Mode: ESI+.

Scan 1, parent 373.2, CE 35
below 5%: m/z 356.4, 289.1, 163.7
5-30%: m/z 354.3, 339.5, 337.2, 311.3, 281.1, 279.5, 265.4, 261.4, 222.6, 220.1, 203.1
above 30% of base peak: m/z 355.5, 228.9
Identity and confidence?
Best ion formula, uncertain: C23H33O4+. The call may need more than this one scan. It comes off at 94.4 min.

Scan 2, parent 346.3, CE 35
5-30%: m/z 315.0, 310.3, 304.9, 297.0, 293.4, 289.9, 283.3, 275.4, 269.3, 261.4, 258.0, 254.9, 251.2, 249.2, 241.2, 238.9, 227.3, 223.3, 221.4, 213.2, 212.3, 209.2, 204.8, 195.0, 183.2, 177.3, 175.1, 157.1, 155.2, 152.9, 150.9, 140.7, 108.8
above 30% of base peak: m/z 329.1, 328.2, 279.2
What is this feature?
Best ion formula, uncertain: C18H36NO5+. The call may need more than this one scan. It comes off at 90.2 min.

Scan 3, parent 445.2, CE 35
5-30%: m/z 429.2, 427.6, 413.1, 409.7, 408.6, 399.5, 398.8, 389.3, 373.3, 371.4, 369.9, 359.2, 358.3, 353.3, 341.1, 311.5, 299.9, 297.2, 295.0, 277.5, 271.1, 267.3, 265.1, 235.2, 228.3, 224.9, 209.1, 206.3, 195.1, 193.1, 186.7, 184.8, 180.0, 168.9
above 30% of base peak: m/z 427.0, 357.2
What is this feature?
Best ion formula, uncertain: C25H33O7+. The call may need more than this one scan. It comes off at 91.8 min.

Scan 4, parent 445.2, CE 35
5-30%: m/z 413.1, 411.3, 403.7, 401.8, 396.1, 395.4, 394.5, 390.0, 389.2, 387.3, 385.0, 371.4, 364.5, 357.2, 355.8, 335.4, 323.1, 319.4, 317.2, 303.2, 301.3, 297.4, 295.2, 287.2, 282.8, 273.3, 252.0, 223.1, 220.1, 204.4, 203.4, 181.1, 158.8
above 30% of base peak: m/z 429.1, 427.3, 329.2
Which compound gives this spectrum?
Best ion formula, uncertain: C25H33O7+. The call may need more than this one scan. It comes off at 91.4 min.

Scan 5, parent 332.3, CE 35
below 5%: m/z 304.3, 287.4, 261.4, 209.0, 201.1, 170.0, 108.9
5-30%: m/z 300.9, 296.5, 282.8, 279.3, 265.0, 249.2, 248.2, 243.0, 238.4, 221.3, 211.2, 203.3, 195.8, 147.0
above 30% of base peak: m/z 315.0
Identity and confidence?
Best ion formula, uncertain: C18H38NO4+. The call may need more than this one scan. It comes off at 93.8 min.

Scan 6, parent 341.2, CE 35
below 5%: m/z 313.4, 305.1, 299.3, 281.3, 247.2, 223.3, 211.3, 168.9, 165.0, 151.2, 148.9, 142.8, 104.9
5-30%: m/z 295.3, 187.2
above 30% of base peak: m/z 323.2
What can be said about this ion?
Best ion formula, uncertain: C23H33O2+. The call may need more than this one scan. It comes off at 89.7 min.

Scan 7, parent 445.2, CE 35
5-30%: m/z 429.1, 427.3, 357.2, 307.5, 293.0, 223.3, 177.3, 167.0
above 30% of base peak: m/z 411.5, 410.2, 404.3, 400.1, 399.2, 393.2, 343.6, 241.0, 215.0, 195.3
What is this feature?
Best ion formula, uncertain: C25H33O7+. The call may need more than this one scan. It comes off at 92.4 min.

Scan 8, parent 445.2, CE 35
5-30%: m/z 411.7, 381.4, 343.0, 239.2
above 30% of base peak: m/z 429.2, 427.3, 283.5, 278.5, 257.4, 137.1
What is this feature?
Best ion formula, uncertain: C25H33O7+. The call may need more than this one scan. It comes off at 95.1 min.

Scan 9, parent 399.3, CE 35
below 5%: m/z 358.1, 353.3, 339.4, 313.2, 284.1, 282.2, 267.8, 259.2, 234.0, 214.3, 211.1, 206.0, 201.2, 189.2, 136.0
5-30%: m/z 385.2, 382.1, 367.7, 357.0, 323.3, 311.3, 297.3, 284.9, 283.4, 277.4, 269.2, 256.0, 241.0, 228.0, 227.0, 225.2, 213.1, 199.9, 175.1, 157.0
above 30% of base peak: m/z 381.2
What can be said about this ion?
Best ion formula, uncertain: C26H31N4+. The call may need more than this one scan. It comes off at 94.1 min.

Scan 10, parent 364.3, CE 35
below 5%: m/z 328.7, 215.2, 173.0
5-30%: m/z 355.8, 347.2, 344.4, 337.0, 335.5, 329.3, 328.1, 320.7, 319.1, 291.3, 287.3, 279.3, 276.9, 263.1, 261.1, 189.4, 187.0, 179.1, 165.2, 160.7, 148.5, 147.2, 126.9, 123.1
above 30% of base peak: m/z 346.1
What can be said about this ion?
Best ion formula, uncertain: C18H38NO6+. The call may need more than this one scan. It comes off at 93.1 min.

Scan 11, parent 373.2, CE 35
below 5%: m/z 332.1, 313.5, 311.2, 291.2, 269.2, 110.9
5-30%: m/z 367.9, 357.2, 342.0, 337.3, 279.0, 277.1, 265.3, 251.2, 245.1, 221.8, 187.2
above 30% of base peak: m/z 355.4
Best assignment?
Best ion formula, uncertain: C23H33O4+. The call may need more than this one scan. It comes off at 92.1 min.

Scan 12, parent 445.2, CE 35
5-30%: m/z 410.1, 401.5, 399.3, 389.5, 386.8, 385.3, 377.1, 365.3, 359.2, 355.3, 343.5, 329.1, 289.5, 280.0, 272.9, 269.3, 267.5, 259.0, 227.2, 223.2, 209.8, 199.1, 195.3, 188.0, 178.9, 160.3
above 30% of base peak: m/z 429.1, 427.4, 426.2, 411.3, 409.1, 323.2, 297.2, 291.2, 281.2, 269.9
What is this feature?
Best ion formula, uncertain: C25H33O7+. The call may need more than this one scan. It comes off at 94.1 min.

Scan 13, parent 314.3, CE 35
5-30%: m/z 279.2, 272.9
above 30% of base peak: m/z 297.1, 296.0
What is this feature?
Best ion formula, uncertain: C18H36NO3+. The call may need more than this one scan. It comes off at 89.9 min.

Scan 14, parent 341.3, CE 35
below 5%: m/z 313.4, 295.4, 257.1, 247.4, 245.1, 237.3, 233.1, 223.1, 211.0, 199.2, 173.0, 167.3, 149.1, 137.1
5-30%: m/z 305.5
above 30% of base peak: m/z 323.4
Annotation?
Best ion formula, uncertain: C23H33O2+. The call may need more than this one scan. It comes off at 92.6 min.

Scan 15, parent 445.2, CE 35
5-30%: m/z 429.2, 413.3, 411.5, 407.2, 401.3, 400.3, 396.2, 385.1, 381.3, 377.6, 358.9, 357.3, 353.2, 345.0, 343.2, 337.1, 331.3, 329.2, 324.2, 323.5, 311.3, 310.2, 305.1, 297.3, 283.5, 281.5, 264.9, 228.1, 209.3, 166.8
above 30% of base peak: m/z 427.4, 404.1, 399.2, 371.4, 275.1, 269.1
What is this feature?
Best ion formula, uncertain: C25H33O7+. The call may need more than this one scan. It comes off at 93.2 min.

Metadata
Acquired on: LTQ-FT (Thermo Fisher Scientific)
Sample: blank or medium control
Data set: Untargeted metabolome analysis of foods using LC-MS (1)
